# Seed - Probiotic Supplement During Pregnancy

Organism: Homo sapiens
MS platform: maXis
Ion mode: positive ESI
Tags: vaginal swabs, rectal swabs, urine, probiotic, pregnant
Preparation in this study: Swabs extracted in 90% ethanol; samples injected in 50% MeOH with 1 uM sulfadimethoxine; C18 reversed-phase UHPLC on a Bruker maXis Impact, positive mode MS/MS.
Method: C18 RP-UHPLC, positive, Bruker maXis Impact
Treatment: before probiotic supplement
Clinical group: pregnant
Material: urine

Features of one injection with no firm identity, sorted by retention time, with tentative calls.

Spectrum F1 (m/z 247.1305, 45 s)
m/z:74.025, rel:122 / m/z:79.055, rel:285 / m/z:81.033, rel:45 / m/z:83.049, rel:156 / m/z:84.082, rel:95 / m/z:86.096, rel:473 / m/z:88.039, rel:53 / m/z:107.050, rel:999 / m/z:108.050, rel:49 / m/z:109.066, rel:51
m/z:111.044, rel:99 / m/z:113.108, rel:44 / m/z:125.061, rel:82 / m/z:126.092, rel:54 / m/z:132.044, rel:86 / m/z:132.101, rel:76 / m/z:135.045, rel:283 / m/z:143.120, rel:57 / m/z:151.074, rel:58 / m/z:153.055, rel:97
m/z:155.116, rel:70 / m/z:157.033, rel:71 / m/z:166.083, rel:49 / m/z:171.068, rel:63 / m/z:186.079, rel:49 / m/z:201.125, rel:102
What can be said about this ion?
Mass differences fit CH2O2 to 201.125. Fragment formulas: 135.045 C8H7O2+, 107.050 C7H7O+, 86.096 C5H12N+, 83.049 C5H7O+, 79.055 C6H7+, 74.025 C2H4NO2+. Likely formula C10H18N2O5 ([M+H]+, ion C10H19N2O5+).

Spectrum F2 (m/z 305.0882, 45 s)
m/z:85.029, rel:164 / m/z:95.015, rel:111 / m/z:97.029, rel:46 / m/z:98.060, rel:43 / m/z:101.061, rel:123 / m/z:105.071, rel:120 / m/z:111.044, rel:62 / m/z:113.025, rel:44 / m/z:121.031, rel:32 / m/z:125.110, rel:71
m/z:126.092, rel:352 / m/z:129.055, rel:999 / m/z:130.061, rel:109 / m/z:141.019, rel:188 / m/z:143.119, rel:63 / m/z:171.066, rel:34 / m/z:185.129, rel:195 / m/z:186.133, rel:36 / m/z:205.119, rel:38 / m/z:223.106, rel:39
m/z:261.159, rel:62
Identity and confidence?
Mass differences fit C6H8O6 to 129.055. Main product ions: 141.019 C6H5O4+, 129.055 C6H9O3+. Likely formula C12H16O9 ([M+H]+, ion C12H17O9+).
Chance of each structure for C12H16O9 [M+H]+: CC1=C(OC2OC(C(=O)O)C(O)C(O)C2O)C(=O)C(C)O1 (in silico) (0.15) | something else (0.85)

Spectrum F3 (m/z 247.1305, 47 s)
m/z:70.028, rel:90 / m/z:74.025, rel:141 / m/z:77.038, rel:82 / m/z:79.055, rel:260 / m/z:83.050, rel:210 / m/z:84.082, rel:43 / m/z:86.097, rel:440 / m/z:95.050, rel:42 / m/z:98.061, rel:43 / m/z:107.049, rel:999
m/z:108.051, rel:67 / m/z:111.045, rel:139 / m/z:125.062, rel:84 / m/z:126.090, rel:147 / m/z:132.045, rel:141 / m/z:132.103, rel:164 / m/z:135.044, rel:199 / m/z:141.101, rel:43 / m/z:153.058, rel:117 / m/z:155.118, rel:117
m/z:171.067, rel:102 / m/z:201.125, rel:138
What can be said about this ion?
Mass differences fit CH2O2 to 201.125. Fragment formulas: 107.049 C7H7O+, 86.097 C5H12N+, 83.050 C5H7O+, 79.055 C6H7+. Likely formula C10H18N2O5 ([M+H]+, ion C10H19N2O5+).

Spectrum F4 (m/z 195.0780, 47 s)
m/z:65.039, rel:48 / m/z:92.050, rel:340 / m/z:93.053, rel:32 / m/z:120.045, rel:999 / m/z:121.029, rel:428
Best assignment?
Mass differences fit C2H5NO2 to 120.045. Main product ions: 121.029 C7H5O2+, 120.045 C7H6NO+, 92.050 C6H6N+, 65.039 C5H5+. Likely 4-Aminohippuric acid, Nc1ccc(C(=O)NCC(=O)O)cc1 (C9H10N2O3, [M+H]+). Likely class: Benzene and substituted derivatives.
Chance of each structure for C9H10N2O3 [M+H]+: 4-Aminohippuric acid, Nc1ccc(C(=O)NCC(=O)O)cc1 (0.82) | something else (0.18)

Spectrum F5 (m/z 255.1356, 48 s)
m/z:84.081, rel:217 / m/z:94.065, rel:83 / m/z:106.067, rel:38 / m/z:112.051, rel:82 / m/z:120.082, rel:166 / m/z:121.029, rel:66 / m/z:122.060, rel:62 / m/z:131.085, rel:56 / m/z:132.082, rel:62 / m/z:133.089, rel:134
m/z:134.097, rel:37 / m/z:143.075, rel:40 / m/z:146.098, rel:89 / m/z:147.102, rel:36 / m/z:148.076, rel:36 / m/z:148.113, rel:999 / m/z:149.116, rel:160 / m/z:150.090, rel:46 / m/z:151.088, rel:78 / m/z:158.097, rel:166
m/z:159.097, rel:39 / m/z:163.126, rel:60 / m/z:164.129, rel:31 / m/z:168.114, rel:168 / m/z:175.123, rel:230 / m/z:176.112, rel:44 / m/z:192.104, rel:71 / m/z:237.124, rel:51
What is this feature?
Assigned ions: 175.123 C11H15N2+, 148.113 C10H14N+, 84.081 C5H10N+. Likely formula C12H18N2O4 ([M+H]+, ion C12H19N2O4+).
Chance of each structure for C12H18N2O4 [M+H]+: pyrraline, NC(CCCCn1c(C=O)ccc1CO)C(=O)O (0.30) | something else (0.70)

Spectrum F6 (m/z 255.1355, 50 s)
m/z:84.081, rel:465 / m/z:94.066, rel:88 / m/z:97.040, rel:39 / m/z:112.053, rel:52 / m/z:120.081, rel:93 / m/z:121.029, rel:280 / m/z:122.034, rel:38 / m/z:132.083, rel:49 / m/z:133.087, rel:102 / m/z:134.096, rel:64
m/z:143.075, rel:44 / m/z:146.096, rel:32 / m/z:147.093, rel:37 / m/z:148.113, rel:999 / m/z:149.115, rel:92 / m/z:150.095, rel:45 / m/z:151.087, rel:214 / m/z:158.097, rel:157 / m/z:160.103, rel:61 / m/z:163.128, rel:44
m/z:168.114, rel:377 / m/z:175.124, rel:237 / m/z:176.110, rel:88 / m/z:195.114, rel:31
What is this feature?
Ion formula probably C12H19N2O4+.

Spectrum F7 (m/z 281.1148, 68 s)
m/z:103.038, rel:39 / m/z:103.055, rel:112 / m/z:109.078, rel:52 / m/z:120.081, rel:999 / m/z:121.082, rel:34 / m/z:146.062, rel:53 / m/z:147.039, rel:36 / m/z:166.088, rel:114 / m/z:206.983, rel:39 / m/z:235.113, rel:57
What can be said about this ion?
[M+H]+ of C13H16N2O5; best candidate, uncertain: beta-aspartyl-phenylalanine, NC(CC(=O)NC(Cc1ccccc1)C(=O)O)C(=O)O.
Chance of each structure for C13H16N2O5 [M+H]+: beta-aspartyl-phenylalanine, NC(CC(=O)NC(Cc1ccccc1)C(=O)O)C(=O)O (0.54) | Asp-Phe, NC(CC(=O)O)C(=O)NC(Cc1ccccc1)C(=O)O (0.06) | something else (0.40)

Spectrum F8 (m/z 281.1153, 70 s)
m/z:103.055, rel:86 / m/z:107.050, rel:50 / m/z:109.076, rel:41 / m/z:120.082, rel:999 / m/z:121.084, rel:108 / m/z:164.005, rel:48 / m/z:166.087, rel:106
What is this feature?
Assigned ions: 166.087 C9H12NO2+, 120.082 C8H10N+, 109.076 C6H9N2+, 107.050 C7H7O+, 103.055 C8H7+. [M+H]+ of C13H16N2O5; best candidate, uncertain: beta-aspartyl-phenylalanine, NC(CC(=O)NC(Cc1ccccc1)C(=O)O)C(=O)O.
Chance of each structure for C13H16N2O5 [M+H]+: beta-aspartyl-phenylalanine, NC(CC(=O)NC(Cc1ccccc1)C(=O)O)C(=O)O (0.54) | Asp-Phe, NC(CC(=O)O)C(=O)NC(Cc1ccccc1)C(=O)O (0.06) | something else (0.40)

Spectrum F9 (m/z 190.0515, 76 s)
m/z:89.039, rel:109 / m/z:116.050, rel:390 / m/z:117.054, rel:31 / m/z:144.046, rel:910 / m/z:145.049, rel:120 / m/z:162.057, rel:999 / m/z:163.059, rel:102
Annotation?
Mass differences fit CO to 162.057, CH2O2 to 144.046, C2H2O3 to 116.050. Likely Kynurenic acid, O=C(O)c1cc(=O)c2ccccc2[nH]1 (C10H7NO3, [M+H]+). Likely class: Quinolines and derivatives.
Chance of each structure for C10H7NO3 [M+H]+: Kynurenic acid, O=C(O)c1cc(=O)c2ccccc2[nH]1 (0.78) | 8-hydroxy-2-quinolinecarboxylic acid, O=C(O)c1ccc2cccc(O)c2n1 (0.05) | something else (0.17)

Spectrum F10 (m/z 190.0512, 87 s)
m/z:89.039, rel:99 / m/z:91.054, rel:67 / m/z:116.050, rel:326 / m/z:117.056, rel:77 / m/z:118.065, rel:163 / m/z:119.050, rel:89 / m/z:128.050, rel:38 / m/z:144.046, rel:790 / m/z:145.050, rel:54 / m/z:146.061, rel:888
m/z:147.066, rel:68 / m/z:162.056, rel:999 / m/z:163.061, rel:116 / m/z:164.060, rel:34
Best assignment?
Mass differences fit CO to 162.056, CO2 to 146.061, CH2O2 to 144.046, C2H2O3 to 116.050. Likely Kynurenic acid, O=C(O)c1cc(=O)c2ccccc2[nH]1 (C10H7NO3, [M+H]+). Likely class: Quinolines and derivatives.
Chance of each structure for C10H7NO3 [M+H]+: Kynurenic acid, O=C(O)c1cc(=O)c2ccccc2[nH]1 (0.73) | 8-hydroxy-2-quinolinecarboxylic acid, O=C(O)c1ccc2cccc(O)c2n1 (0.05) | something else (0.22)

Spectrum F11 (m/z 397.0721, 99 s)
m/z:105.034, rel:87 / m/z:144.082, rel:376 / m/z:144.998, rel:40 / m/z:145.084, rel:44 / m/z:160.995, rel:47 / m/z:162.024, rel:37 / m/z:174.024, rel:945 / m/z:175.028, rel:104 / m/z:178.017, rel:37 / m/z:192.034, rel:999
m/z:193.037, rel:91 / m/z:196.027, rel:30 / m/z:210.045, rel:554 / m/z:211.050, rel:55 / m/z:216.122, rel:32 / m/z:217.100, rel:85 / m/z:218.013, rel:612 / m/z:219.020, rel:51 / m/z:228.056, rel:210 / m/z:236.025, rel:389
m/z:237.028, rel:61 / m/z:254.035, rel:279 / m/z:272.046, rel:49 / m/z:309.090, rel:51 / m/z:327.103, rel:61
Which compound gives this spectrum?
By mass alone: 144.082 C10H10N+. Formula candidates: C16H17N2O8S+ (score 0.41, explains 92%). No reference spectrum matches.

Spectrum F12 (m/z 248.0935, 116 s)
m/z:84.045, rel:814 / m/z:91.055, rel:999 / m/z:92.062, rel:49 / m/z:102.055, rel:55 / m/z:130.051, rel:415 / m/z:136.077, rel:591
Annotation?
Tentatively N-Phenylacetylglutamic acid, O=C(O)CCC(NC(=O)Cc1ccccc1)C(=O)O or a related isomer (C13H15NO5, [M+H-H2O]+). Likely class: Carboxylic acids and derivatives.
Chance of each structure for C13H15NO5 [M+H-H2O]+: N-Phenylacetylglutamic acid, O=C(O)CCC(NC(=O)Cc1ccccc1)C(=O)O (0.44) | something else (0.56)

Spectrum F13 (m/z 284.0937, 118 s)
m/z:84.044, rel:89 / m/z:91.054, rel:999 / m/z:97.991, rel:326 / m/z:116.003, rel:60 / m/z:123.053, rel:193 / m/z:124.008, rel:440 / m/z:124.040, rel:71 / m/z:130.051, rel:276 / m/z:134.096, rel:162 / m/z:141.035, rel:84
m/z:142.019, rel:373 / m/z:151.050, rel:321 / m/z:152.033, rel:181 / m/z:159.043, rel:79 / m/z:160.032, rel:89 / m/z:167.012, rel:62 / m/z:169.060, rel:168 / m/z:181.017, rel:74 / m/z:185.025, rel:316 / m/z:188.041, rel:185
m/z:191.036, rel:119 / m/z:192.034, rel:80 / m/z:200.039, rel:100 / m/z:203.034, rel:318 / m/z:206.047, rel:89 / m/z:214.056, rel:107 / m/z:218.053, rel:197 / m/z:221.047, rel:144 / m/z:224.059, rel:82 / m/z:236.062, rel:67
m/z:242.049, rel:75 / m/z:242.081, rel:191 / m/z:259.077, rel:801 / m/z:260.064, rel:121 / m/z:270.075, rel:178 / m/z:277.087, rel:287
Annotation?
By mass alone: 130.051 C5H8NO3+, 91.054 C7H7+. No formula scored well. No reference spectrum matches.

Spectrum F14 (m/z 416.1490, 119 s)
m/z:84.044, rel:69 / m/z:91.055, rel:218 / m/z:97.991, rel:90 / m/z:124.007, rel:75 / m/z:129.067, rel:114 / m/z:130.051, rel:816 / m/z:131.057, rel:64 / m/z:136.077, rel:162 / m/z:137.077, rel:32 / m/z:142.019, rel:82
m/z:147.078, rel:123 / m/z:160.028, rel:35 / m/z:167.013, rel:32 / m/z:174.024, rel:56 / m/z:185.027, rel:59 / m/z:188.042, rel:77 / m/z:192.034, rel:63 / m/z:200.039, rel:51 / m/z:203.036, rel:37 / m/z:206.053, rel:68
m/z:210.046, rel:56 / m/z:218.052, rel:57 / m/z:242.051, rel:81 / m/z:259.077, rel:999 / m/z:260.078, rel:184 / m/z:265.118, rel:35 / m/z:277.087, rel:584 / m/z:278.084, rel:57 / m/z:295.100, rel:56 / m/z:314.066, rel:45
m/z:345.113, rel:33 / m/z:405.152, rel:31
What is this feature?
By mass alone: 136.077 C8H10NO+, 130.051 C5H8NO3+, 91.055 C7H7+, 84.044 C4H6NO+. No formula scored well. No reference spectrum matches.

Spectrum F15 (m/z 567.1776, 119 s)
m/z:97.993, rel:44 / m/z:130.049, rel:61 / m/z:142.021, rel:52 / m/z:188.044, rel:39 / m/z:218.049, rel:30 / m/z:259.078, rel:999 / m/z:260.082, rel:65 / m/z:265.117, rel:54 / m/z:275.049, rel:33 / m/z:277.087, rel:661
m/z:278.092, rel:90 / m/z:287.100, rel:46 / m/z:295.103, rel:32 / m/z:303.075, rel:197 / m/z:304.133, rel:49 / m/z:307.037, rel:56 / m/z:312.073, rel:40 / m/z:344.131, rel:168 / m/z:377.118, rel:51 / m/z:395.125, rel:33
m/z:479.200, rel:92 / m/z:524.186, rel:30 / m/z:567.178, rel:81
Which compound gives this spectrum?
Formula candidates: C30H28N2NaO8+ (score 0.09, explains 93%). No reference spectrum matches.

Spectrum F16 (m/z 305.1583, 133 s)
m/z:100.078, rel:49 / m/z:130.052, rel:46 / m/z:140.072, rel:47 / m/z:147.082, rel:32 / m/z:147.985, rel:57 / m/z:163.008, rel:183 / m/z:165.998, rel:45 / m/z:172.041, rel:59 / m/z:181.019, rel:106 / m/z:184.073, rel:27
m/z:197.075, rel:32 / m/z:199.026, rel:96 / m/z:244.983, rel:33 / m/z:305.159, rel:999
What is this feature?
Ion formula probably C12H26NaO7+. This ion alone may not settle the call.
